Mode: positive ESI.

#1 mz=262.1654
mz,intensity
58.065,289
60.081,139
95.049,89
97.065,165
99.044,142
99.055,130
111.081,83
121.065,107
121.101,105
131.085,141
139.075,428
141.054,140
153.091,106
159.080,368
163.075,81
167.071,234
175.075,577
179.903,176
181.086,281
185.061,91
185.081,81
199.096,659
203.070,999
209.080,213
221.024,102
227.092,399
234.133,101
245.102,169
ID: Tentative composition C12H24NO5+. A better scan would help confirm this. It comes off at 160 s.
Peaks:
234.133 = C10H20NO5+ (C2H4 lost)
199.096 = C10H15O4+ (C2H9NO lost)
185.081 = C9H13O4+ (C3H11NO lost)
181.086 = C10H13O3+ (C2H11NO2 lost)
167.071 = C9H11O3+ (C3H13NO2 lost)
163.075 = C10H11O2+ (C2H13NO3 lost)
159.080 = C11H11O+
153.091 = C9H13O2+
141.054 = C7H9O3+
139.075 = C8H11O2+
131.085 = C10H11+
121.101 = C9H13+
121.065 = C8H9O+
111.081 = C7H11O+
99.044 = C5H7O2+
97.065 = C6H9O+
95.049 = C6H7O+

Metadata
Organism listed for the study: Cyanobacteria
MS platform: Q Exactive
Preparation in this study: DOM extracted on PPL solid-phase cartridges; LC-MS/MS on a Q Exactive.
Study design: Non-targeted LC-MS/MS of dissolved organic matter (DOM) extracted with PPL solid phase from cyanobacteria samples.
Material: dissolved organic matter PPL extract
Extract: PPL solid phase extraction
Dataset: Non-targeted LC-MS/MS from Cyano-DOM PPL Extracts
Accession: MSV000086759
